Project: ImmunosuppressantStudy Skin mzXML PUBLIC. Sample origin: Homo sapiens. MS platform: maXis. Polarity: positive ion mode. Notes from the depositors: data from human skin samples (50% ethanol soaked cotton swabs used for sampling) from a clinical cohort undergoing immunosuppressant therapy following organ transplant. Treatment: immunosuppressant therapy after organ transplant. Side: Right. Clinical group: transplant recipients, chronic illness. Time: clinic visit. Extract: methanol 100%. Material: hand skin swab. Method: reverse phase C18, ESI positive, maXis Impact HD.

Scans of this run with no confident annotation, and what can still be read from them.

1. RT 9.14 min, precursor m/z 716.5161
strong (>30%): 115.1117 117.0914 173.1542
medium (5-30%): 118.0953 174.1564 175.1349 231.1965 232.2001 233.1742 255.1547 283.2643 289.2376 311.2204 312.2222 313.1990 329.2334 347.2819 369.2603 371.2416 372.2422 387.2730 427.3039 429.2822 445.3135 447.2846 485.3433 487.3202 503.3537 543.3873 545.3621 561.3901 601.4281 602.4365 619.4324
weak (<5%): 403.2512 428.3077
Low-mass fragments fit 173.1542 C10H21O2+, 117.0914 C6H13O2+.

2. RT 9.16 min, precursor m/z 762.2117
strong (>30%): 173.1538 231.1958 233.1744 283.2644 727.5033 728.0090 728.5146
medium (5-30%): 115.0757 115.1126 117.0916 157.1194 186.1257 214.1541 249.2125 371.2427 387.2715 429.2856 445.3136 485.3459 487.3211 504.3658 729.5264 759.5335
Low-mass fragments fit 117.0916 C6H13O2+, 115.1126 C7H15O+, 115.0757 C6H11O2+.

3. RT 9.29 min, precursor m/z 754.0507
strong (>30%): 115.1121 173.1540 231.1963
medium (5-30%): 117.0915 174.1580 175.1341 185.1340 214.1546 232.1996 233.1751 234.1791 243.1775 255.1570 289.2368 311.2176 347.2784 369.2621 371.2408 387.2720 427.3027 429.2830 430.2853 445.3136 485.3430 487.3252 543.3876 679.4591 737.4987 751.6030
Low-mass fragments fit 117.0915 C6H13O2+, 115.1121 C7H15O+.

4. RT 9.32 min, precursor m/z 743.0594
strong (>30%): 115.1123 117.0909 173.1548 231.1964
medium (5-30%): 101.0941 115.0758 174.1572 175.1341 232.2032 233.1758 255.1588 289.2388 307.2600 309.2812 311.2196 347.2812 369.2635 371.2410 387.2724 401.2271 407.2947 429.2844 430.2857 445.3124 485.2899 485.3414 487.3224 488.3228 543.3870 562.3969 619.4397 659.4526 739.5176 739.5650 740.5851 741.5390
Low-mass fragments fit 173.1548 C10H21O2+, 115.1123 C7H15O+, 115.0758 C6H11O2+.

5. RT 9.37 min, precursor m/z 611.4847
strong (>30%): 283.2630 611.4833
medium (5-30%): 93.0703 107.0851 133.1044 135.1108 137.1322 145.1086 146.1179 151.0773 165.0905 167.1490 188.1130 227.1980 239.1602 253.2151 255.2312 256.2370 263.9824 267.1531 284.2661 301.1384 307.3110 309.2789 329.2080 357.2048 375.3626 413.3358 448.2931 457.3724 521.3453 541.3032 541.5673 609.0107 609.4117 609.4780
Low-mass fragments fit 146.1179 C7H16NO2+, 137.1322 C10H17+, 107.0851 C8H11+, 93.0703 C7H9+.

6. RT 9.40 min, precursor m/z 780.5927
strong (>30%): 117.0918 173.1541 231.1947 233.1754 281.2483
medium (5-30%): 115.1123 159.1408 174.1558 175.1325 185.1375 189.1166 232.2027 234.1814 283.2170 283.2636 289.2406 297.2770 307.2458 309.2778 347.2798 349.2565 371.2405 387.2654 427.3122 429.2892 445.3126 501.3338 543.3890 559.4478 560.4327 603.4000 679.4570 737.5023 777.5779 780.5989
Low-mass fragments fit 173.1541 C10H21O2+, 117.0918 C6H13O2+, 115.1123 C7H15O+.

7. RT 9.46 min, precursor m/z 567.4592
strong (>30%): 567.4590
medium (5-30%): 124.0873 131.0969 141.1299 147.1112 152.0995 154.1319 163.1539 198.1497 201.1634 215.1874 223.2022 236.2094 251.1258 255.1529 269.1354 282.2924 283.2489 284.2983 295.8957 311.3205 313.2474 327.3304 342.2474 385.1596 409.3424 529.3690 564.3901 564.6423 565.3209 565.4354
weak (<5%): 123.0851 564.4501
Best ion formula, uncertain: C32H64NaO6+. Another ion of the same compound would help confirm this.

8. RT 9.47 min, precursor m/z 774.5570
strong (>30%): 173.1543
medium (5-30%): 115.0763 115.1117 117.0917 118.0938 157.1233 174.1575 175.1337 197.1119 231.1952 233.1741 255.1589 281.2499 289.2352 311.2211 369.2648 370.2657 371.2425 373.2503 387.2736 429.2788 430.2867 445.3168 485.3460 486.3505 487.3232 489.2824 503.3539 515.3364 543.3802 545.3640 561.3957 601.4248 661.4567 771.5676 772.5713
Low-mass fragments fit 173.1543 C10H21O2+, 157.1233 C9H17O2+, 117.0917 C6H13O2+, 115.0763 C6H11O2+.

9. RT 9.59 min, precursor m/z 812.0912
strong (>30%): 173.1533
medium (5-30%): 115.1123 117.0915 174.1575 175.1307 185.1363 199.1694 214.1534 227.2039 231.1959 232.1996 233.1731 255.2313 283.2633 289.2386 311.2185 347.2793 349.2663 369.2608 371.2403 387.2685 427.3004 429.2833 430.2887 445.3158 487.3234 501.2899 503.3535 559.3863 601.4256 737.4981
Low-mass fragments fit 117.0915 C6H13O2+, 115.1123 C7H15O+.

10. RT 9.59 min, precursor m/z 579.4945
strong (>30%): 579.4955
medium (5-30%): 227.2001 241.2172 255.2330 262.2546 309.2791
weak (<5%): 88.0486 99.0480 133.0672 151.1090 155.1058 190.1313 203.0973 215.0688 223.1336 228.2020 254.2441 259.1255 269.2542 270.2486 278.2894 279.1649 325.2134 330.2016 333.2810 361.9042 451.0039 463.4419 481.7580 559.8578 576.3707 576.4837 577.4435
Best ion formula, uncertain: C34H68NaO5+. Another ion of the same compound would help confirm this.

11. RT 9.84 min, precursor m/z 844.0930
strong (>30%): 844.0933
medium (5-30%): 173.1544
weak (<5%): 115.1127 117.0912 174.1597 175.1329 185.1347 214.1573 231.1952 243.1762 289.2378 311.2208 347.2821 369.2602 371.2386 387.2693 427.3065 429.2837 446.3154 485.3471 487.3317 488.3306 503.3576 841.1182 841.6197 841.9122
Low-mass fragments fit 173.1544 C10H21O2+, 115.1127 C7H15O+.

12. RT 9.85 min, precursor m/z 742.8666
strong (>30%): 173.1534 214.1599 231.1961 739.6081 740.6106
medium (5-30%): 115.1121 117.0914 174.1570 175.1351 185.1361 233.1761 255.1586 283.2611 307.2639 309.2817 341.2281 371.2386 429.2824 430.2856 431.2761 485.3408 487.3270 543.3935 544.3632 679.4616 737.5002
Low-mass fragments fit 117.0914 C6H13O2+, 115.1121 C7H15O+.

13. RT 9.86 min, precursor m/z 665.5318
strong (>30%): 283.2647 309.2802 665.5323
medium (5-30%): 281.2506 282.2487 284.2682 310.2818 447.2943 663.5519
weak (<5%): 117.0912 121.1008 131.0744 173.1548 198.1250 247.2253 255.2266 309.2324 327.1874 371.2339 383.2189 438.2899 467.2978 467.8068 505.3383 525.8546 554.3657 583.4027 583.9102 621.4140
Low-mass fragments fit 173.1548 C10H21O2+, 121.1008 C9H13+.

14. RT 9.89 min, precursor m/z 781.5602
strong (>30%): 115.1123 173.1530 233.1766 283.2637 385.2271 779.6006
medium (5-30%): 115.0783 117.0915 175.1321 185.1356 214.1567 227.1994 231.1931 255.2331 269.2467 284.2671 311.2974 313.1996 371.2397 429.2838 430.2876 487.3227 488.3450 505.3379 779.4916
Low-mass fragments fit 117.0915 C6H13O2+, 115.1123 C7H15O+.
